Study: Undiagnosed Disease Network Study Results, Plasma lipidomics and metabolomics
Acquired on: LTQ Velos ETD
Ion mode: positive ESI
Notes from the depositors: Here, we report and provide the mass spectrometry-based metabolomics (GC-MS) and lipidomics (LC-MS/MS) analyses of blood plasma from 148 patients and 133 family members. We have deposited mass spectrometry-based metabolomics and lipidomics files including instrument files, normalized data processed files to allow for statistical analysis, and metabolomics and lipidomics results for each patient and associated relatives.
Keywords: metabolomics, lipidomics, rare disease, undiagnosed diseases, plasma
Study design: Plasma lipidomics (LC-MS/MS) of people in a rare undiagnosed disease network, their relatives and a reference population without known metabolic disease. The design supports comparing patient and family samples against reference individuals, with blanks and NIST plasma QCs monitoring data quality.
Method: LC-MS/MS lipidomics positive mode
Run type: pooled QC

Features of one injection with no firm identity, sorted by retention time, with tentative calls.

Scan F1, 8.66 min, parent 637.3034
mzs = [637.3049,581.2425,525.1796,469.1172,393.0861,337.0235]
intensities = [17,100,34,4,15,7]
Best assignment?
Ranked ion formulas (unconfirmed): C29H49O15+ (92% of fragment height); C33H51O8P2+ (100% of fragment height). Top candidate: [M+H]+ of C29H48O15. Assuming C29H49O15+: peaks explained: 581.2425 C25H41O15+, 525.1796 C21H33O15+, 393.0861 C11H21O15+, 337.0235 C7H13O15+. Losses from the precursor: C4H8 to 581.2425.

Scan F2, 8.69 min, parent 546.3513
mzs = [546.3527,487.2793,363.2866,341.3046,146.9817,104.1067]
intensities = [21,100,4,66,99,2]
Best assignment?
Likely the lipid LPC 18:0 (C26H54NO7P, [M+Na]+).
Peak assignments: 146.9817 C2H5NaO4P+ | 341.3046 C21H41O3+ | 487.2793 C23H45NaO7P+ (C3H9N lost) | 546.3527 precursor

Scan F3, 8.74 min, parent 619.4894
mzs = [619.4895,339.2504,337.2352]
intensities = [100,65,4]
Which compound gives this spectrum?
Ion formula probably C36H68NaO6+. A better scan would help confirm this.
Peak assignments: 337.2352 C18H34NaO4+ | 339.2504 C18H36NaO4+ | 619.4895 precursor

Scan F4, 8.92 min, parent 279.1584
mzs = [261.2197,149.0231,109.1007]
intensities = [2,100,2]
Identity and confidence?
Tentatively Dibutyl phthalate, CCCCOC(=O)c1ccccc1C(=O)OCCCC or a related isomer (C16H22O4, [M+H]+). Likely class: Benzene and substituted derivatives.
Peak assignments: 149.0231 C8H5O3+ (C8H18O lost)
Ranked candidates for C16H22O4 [M+H]+: Dibutyl phthalate, CCCCOC(=O)c1ccccc1C(=O)OCCCC 0.52 | Diisobutyl phthalate, CC(C)COC(=O)c1ccccc1C(=O)OCC(C)C 0.07 | MEHP, CCCCC(CC)COC(=O)c1ccccc1C(=O)O 0.05 | not listed 0.36

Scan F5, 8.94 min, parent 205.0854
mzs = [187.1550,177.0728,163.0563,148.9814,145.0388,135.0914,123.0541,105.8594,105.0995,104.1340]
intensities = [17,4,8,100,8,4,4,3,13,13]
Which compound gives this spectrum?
Ion formula probably C12H13O3+. A better scan would help confirm this. Much of the strong signal is not assigned to this ion.

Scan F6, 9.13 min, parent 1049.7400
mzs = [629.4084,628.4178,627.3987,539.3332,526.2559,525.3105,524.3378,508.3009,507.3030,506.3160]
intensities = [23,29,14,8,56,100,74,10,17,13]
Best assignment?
Ion formula probably C52H109N2O14P2+. What was isolated is the M+2 isotope of that ion.

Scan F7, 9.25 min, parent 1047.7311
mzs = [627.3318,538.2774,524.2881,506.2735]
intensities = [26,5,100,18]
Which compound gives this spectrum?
The ion is C52H109N2O14P2+. A better scan would help confirm this. Much of the strong signal is not assigned to this ion.

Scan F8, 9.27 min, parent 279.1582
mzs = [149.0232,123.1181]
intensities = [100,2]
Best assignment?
Tentatively Dibutyl phthalate, CCCCOC(=O)c1ccccc1C(=O)OCCCC or a related isomer (C16H22O4, [M+H]+).
Peak assignments: 149.0232 C8H5O3+ (C8H18O lost)
Ranked candidates for C16H22O4 [M+H]+: Dibutyl phthalate, CCCCOC(=O)c1ccccc1C(=O)OCCCC 0.52 | Diisobutyl phthalate, CC(C)COC(=O)c1ccccc1C(=O)OCC(C)C 0.07 | MEHP, CCCCC(CC)COC(=O)c1ccccc1C(=O)O 0.05 | not listed 0.36

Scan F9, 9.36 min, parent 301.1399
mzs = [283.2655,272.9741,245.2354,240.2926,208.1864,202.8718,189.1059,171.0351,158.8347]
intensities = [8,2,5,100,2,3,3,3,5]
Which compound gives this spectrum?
The ion is C16H22NaO4+. Another ion of the same compound would help confirm this.

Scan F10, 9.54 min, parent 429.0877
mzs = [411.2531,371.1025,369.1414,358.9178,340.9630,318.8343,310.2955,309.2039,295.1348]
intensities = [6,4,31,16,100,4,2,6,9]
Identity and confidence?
Likely inorganic or metal-containing ion.

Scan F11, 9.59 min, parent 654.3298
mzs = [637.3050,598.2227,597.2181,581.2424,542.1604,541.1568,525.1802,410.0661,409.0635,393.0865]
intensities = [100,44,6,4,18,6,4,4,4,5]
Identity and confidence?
Ion formula probably C33H54NO8P2+. The call may need more than this one scan.
Peak assignments: 393.0865 C15H23O8P2+ | 637.3050 C33H51O8P2+ (NH3 lost)
Ranked candidates for C33H50O8P2 [M+NH4]+: CC(C)(C)c1ccc(OP2(=O)OCC3(CO2)COP(=O)(Oc2ccc(C(C)(C)C)cc2C(C)(C)C)OC3)c(C(C)(C)C)c1 0.30 | not listed 0.70

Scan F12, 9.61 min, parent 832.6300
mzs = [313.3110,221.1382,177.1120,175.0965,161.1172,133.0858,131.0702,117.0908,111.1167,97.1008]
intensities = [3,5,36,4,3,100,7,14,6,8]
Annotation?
Tentatively CCCCCCCCCCCCCCCCOCCOCCOCCOCCOCCOCCOCCOCCOCCOCCOCCOCCOCCO or a related isomer (C42H86O14, [M+NH4]+).
Peak assignments: 97.1008 C7H13+ | 111.1167 C8H15+ | 117.0908 C6H13O2+ | 131.0702 C6H11O3+ | 133.0858 C6H13O3+ | 177.1120 C8H17O4+ | 221.1382 C10H21O5+
Ranked candidates for C42H86O14 [M+NH4]+: CCCCCCCCCCCCCCCCOCCOCCOCCOCCOCCOCCOCCOCCOCCOCCOCCOCCOCCO 0.56 | not listed 0.44

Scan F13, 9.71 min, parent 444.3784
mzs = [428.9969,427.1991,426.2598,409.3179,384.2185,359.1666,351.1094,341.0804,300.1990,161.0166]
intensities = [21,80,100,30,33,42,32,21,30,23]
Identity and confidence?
Likely siloxane background ion. A better scan would help confirm this.

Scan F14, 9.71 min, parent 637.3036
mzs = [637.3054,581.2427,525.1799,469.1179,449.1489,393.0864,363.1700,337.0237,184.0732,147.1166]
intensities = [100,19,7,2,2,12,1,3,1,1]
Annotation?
[M+H]+ of C33H50O8P2; best candidate, uncertain: CC(C)(C)c1ccc(OP2(=O)OCC3(CO2)COP(=O)(Oc2ccc(C(C)(C)C)cc2C(C)(C)C)OC3)c(C(C)(C)C)c1. A better scan would help confirm this.
Peak assignments: 147.1166 C11H15+ | 337.0237 C11H15O8P2+ | 393.0864 C15H23O8P2+ | 449.1489 C19H31O8P2+ (C14H20 lost) | 469.1179 C21H27O8P2+ (C12H24 lost) | 525.1799 C25H35O8P2+ (C8H16 lost) | 581.2427 C29H43O8P2+ (C4H8 lost) | 637.3054 precursor
Ranked candidates for C33H50O8P2 [M+H]+: CC(C)(C)c1ccc(OP2(=O)OCC3(CO2)COP(=O)(Oc2ccc(C(C)(C)C)cc2C(C)(C)C)OC3)c(C(C)(C)C)c1 0.57 | not listed 0.43

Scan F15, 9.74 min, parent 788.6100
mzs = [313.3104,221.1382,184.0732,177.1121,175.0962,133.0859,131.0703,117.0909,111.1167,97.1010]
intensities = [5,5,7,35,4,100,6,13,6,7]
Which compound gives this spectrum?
Tentatively CCCCCCCCCCCCCCCCOCCOCCOCCOCCOCCOCCOCCOCCOCCOCCOCCOCCO or a related isomer (C40H82O13, [M+NH4]+).
Peak assignments: 97.1010 C7H13+ | 111.1167 C8H15+ | 117.0909 C6H13O2+ | 131.0703 C6H11O3+ | 133.0859 C6H13O3+ | 175.0962 C8H15O4+ | 177.1121 C8H17O4+ | 221.1382 C10H21O5+ | 313.3104 C20H41O2+
Ranked candidates for C40H82O13 [M+NH4]+: CCCCCCCCCCCCCCCCOCCOCCOCCOCCOCCOCCOCCOCCOCCOCCOCCOCCO 0.58 | CCCCCCCCC(CCCCCC)COCCOCCOCCOCCOCCOCCOCCOCCOCCOCCOCCOCCO 0.04 | not listed 0.38

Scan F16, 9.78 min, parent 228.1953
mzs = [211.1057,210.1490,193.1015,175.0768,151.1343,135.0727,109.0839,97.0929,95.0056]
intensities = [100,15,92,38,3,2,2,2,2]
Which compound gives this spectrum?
Ion formula probably C13H26NO2+. Much of the strong signal is not assigned to this ion.

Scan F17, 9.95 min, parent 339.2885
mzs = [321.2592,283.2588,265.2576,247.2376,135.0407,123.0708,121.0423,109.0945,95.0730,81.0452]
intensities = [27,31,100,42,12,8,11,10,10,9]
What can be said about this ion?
Ion formula probably C21H39O3+. A better scan would help confirm this. Much of the strong signal is not assigned to this ion.

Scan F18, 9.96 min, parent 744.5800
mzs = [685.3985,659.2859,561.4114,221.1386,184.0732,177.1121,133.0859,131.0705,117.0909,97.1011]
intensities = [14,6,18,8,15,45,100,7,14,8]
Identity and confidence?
Tentatively CCCCCCCCCCCCCCCCOCCOCCOCCOCCOCCOCCOCCOCCOCCOCCOCCO or a related isomer (C38H78O12, [M+NH4]+). Likely class: Organooxygen compounds.
Peak assignments: 97.1011 C7H13+ | 117.0909 C6H13O2+ | 131.0705 C6H11O3+ | 133.0859 C6H13O3+ | 177.1121 C8H17O4+ | 184.0732 C9H12O4+• | 221.1386 C10H21O5+
Ranked candidates for C38H78O12 [M+NH4]+: CCCCCCCCCCCCCCCCOCCOCCOCCOCCOCCOCCOCCOCCOCCOCCOCCO 0.60 | not listed 0.40

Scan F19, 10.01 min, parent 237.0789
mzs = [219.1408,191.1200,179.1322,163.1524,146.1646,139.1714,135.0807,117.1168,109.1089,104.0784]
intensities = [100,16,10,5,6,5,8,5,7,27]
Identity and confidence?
Low-mass fragments fit 135.0807 C9H11O+.

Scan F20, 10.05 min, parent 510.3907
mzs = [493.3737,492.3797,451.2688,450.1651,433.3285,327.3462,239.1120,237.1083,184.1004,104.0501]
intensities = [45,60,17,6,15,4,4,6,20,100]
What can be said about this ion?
Ion formula probably C26H57NO6P+.
Peak assignments: 104.0501 C7H6N+ | 492.3797 C26H55NO5P+ (H2O lost)

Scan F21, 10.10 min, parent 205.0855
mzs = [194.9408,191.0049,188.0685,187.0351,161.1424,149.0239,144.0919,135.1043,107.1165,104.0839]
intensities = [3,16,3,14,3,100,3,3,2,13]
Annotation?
C12H13O3+; most likely C12H12O3 as [M+H]+. No structure assigned.
Peak assignments: 149.0239 C8H5O3+ (C4H8 lost)

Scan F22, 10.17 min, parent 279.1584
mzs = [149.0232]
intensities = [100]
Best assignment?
C16H23O4+; most likely C16H22O4 as [M+H]+. No structure assigned.
Peak assignments: 149.0232 C8H5O3+ (C8H18O lost)
Ranked candidates for C16H22O4 [M+H]+: Dibutyl phthalate, CCCCOC(=O)c1ccccc1C(=O)OCCCC 0.23 | Diisobutyl phthalate, CC(C)COC(=O)c1ccccc1C(=O)OCC(C)C 0.08 | Octyl hydrogen phthalate, CCCCCCCCOC(=O)c1ccccc1C(=O)O 0.06 | not listed 0.63

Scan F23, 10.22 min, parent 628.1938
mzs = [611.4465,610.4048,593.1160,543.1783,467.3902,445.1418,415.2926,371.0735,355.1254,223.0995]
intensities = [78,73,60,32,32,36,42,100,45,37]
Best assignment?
Likely siloxane background ion. A better scan would help confirm this.

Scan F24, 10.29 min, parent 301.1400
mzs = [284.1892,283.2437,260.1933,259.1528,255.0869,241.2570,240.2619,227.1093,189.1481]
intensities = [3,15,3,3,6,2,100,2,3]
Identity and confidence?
Ion formula probably C16H22NaO4+. A better scan would help confirm this.

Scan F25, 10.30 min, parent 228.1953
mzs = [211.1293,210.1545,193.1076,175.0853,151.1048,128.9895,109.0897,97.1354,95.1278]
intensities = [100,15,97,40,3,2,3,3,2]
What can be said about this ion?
Ion formula probably C13H26NO2+. A better scan would help confirm this. Much of the strong signal is not assigned to this ion.

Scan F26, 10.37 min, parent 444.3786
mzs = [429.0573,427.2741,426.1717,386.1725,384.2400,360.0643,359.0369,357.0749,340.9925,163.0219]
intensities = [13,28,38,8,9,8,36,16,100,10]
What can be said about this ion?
Likely siloxane background ion. A better scan would help confirm this.

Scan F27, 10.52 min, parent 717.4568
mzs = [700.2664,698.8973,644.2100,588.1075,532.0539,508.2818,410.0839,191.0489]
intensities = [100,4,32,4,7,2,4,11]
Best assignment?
Ion formula probably C42H61N4O6+. A better scan would help confirm this. Much of the strong signal is not assigned to this ion.

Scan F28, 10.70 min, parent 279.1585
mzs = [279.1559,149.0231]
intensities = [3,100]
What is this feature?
C16H23O4+; most likely C16H22O4 as [M+H]+. No structure assigned.
Peak assignments: 149.0231 C8H5O3+ (C8H18O lost) | 279.1559 precursor
Ranked candidates for C16H22O4 [M+H]+: Dibutyl phthalate, CCCCOC(=O)c1ccccc1C(=O)OCCCC 0.30 | Octyl hydrogen phthalate, CCCCCCCCOC(=O)c1ccccc1C(=O)O 0.07 | Diisobutyl phthalate, CC(C)COC(=O)c1ccccc1C(=O)OCC(C)C 0.06 | not listed 0.57

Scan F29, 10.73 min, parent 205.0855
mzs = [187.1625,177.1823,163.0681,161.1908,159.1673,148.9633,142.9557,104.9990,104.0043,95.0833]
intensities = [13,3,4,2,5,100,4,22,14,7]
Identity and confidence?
Ion formula probably C12H13O3+. A better scan would help confirm this. Much of the strong signal is not assigned to this ion.

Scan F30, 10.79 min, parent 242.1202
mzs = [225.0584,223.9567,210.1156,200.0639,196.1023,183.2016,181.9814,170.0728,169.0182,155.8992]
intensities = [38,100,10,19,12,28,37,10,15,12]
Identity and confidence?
Ion formula probably C12H20NO2S+. A better scan would help confirm this. Much of the strong signal is not assigned to this ion.

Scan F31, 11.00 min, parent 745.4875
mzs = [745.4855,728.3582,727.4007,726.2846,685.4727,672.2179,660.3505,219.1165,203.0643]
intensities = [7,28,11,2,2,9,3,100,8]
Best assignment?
C44H65N4O6+; most likely C44H61N3O6 as [M+NH4]+. No structure assigned. Another ion of the same compound would help confirm this.
Peak assignments: 219.1165 C17H15+ | 745.4855 precursor

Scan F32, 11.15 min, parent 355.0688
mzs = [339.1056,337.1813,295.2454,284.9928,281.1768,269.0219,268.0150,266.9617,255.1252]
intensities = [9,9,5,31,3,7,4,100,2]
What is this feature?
Likely siloxane background ion. A better scan would help confirm this.

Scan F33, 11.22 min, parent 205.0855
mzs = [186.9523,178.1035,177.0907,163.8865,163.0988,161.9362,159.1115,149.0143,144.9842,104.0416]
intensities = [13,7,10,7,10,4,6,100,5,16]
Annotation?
The ion is C12H13O3+. A better scan would help confirm this. Much of the strong signal is not assigned to this ion.

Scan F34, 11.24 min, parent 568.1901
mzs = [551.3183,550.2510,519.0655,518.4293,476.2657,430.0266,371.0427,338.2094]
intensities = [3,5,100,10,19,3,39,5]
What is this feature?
Likely siloxane background ion. A better scan would help confirm this.
